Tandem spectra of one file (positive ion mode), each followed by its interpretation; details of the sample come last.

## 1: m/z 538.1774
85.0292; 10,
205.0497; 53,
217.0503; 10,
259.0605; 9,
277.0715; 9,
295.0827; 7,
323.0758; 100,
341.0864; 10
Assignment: Small ions: 85.0292 C4H5O2+. Retention 1.9 min.

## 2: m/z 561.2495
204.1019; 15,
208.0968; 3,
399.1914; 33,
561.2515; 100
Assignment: Tentative composition C24H42NaO13+. Another ion of the same compound would help confirm this. Retention 2.0 min.

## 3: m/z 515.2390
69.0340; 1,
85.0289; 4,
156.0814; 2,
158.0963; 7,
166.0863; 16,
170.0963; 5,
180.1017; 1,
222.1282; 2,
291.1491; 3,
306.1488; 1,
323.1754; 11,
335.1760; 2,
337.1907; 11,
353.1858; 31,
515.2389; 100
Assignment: Tentatively CC=C1CN2C3CC1C(COC1OC(CO)C(O)C(O)C1O)(C(=O)OC)C2Cc1c3[nH]c2ccccc12 or a related isomer (C27H34N2O8, [M+H]+). Estimated probability 0.55. Retention 2.1 min.
Chance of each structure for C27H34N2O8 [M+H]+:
CC=C1CN2C3CC1C(COC1OC(CO)C(O)C(O)C1O)(C(=O)OC)C2Cc1c3[nH]c2ccccc12, p=55%
none of these, p=45%
Peaks:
m/z 69.0340 C4H5O+
m/z 85.0289 C4H5O2+
m/z 156.0814 C11H10N+
m/z 158.0963 C11H12N+
m/z 166.0863 C9H12NO2+
m/z 170.0963 C12H12N+
m/z 180.1017 C10H14NO2+
m/z 222.1282 C16H16N+
m/z 291.1491 C19H19N2O+
m/z 306.1488 C20H20NO2+
m/z 323.1754 C20H23N2O2+
m/z 335.1760 C21H23N2O2+
m/z 337.1907 C21H25N2O2+
m/z 353.1858 C21H25N2O3+
m/z 515.2389 C27H35N2O8+ precursor

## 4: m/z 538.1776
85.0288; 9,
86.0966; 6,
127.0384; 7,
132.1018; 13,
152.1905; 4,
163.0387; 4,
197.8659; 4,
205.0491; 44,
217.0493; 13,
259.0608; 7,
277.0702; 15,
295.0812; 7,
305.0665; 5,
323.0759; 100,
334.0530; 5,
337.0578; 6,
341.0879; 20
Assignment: Small ions: 86.0966 C5H12N+, 85.0288 C4H5O2+. Retention 2.3 min.

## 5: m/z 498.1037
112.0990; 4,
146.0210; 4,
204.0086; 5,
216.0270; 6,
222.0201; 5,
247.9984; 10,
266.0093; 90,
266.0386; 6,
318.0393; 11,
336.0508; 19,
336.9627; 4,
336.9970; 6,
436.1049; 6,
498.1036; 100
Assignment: Mass differences fit C6H10O5 to 336.0508, C6H12O6 to 318.0393. Retention 2.9 min.

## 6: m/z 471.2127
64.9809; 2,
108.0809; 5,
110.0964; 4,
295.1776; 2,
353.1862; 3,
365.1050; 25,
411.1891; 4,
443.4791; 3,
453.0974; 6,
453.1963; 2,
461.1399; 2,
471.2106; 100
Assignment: The ion is C25H31N2O7+. A better scan would help confirm this. Retention 3.1 min.

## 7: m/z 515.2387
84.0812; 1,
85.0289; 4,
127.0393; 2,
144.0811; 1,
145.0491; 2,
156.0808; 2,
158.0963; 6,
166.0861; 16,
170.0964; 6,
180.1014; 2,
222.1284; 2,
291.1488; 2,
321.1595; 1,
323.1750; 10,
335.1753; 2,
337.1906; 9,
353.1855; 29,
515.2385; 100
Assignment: Tentatively CC=C1CN2C3CC1C(COC1OC(CO)C(O)C(O)C1O)(C(=O)OC)C2Cc1c3[nH]c2ccccc12 or a related isomer (C27H34N2O8, [M+H]+). Estimated probability 0.55. Retention 3.2 min.
Chance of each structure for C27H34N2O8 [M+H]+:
CC=C1CN2C3CC1C(COC1OC(CO)C(O)C(O)C1O)(C(=O)OC)C2Cc1c3[nH]c2ccccc12, p=55%
none of these, p=45%
Peaks:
m/z 84.0812 C5H10N+
m/z 85.0289 C4H5O2+
m/z 127.0393 C6H7O3+
m/z 144.0811 C10H10N+
m/z 145.0491 C6H9O4+
m/z 156.0808 C11H10N+
m/z 158.0963 C11H12N+
m/z 166.0861 C9H12NO2+
m/z 170.0964 C12H12N+
m/z 180.1014 C10H14NO2+
m/z 222.1284 C16H16N+
m/z 291.1488 C19H19N2O+
m/z 321.1595 C20H21N2O2+
m/z 323.1750 C20H23N2O2+
m/z 335.1753 C21H23N2O2+
m/z 337.1906 C21H25N2O2+
m/z 353.1855 C21H25N2O3+
m/z 515.2385 C27H35N2O8+ precursor

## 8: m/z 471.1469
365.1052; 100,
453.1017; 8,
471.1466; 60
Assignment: Candidate ion formulas, none certain: C27H24N2O4P+ 0.22; C16H27N2O14+ 0.19. Retention 3.2 min.

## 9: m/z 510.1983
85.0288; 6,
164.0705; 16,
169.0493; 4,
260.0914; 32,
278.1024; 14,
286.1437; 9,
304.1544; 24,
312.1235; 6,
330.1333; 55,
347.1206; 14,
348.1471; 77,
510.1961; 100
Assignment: C24H32NO11+; most likely C24H31NO11 as [M+H]+. No structure assigned. Class: Prenol lipids. Estimated probability 0.98. Retention 3.2 min.
Chance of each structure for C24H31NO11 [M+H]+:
C=CC1C(OC2OC(CO)C(O)C(O)C2O)OC=C(C(=O)O)C1CC1NCCc2cc(O)c(O)cc21 (in silico), p=21%
C=CC1C(OC2OC(CO)C(O)C(O)C2O)OC=C(C(=O)O)C1C=CC1=CC(C(=O)O)=CN(CC)C1, p=4%
none of these, p=75%
Peaks:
m/z 85.0288 C4H5O2+
m/z 164.0705 C9H10NO2+
m/z 169.0493 C8H9O4+
m/z 260.0914 C14H14NO4+
m/z 278.1024 C14H16NO5+
m/z 286.1437 C17H20NO3+
m/z 304.1544 C17H22NO4+
m/z 312.1235 C18H18NO4+
m/z 330.1333 C18H20NO5+
m/z 347.1206 C14H21NO9+•
m/z 510.1961 C24H32NO11+ precursor

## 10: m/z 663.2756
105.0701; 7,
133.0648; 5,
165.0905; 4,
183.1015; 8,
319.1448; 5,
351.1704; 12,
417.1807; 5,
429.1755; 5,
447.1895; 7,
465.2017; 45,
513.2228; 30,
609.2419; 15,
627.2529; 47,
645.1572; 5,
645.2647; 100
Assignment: Tentative composition C32H43N2O13+. Estimated probability 0.53. Retention 3.2 min.
Peaks:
m/z 105.0701 C8H9+
m/z 133.0648 C9H9O+
m/z 165.0905 C10H13O2+
m/z 183.1015 C10H15O3+
m/z 319.1448 C20H19N2O2+
m/z 351.1704 C21H23N2O3+
m/z 429.1755 C20H29O10+
m/z 465.2017 C26H29N2O6+
m/z 513.2228 C27H33N2O8+
m/z 627.2529 C32H39N2O11+
m/z 645.2647 C32H41N2O12+

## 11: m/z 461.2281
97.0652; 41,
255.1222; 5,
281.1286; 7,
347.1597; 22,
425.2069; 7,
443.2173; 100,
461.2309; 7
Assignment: Tentative composition C24H33N2O7+. Estimated probability 0.86. Retention 3.9 min.
Peaks:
m/z 97.0652 C6H9O+
m/z 255.1222 C13H19O5+
m/z 281.1286 C17H17N2O2+
m/z 347.1597 C18H23N2O5+
m/z 425.2069 C24H29N2O5+
m/z 443.2173 C24H31N2O6+
m/z 461.2309 C24H33N2O7+ precursor

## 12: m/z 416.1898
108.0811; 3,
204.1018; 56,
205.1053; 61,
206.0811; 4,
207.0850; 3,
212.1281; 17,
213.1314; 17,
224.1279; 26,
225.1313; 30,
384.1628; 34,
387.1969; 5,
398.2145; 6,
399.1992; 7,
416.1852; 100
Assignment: The ion is C22H27N2O6+. What was isolated is the M+1 isotope of that ion. Retention 3.9 min.

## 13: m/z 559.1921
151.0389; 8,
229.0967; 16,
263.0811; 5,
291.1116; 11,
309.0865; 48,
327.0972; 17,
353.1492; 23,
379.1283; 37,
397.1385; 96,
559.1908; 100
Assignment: C27H31N2O11+; most likely C27H30N2O11 as [M+H]+. No structure assigned. Estimated probability 0.89. Retention 4.0 min.
Chance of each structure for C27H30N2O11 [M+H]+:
C=CC1C(OC2OC(CO)C(O)C(O)C2O)OC=C(C(=O)O)C1CC1=NC(C(=O)O)Cc2c1[nH]c1ccccc21 (in silico), p=13%
C=CC1C(OC2OC(CO)C(O)C(O)C2O)OC=C2C(=O)N3C(C(=O)O)CC4(C(=O)Nc5ccccc54)C3CC21, p=4%
none of these, p=83%
Peaks:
m/z 151.0389 C8H7O3+
m/z 229.0967 C13H13N2O2+
m/z 263.0811 C16H11N2O2+
m/z 291.1116 C18H15N2O2+
m/z 309.0865 C17H13N2O4+
m/z 327.0972 C17H15N2O5+
m/z 353.1492 C20H21N2O4+
m/z 379.1283 C21H19N2O5+
m/z 397.1385 C21H21N2O6+
m/z 559.1908 C27H31N2O11+ precursor

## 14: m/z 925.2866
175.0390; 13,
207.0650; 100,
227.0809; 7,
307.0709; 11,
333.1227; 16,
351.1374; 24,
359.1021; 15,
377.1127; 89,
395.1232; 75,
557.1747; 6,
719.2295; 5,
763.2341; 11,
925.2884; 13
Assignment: Tentative composition C38H53O26+. Another ion of the same compound would help confirm this. Much of the strong signal is not assigned to this ion. Retention 4.0 min.

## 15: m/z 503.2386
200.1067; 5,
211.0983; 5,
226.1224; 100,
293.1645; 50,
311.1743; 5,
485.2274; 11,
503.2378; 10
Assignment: Mass differences fit H2O to 485.2274. Candidate ion formulas, none certain: C26H35N2O8+ 0.75. If right, neutral C26H34N2O8, [M+H]+. If C26H35N2O8+: fragments: 485.2274 C26H33N2O7+, 311.1743 C19H23N2O2+, 293.1645 C19H21N2O+, 226.1224 C15H16NO+, 200.1067 C13H14NO+. Retention 4.0 min.

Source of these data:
Source: Ochrosia elliptica
Mass spectrometer: Orbitrap Fusion
Setting: botanical garden, adult live plants
Material: leaf
Data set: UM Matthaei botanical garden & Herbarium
Tags: Plant peptides
MassIVE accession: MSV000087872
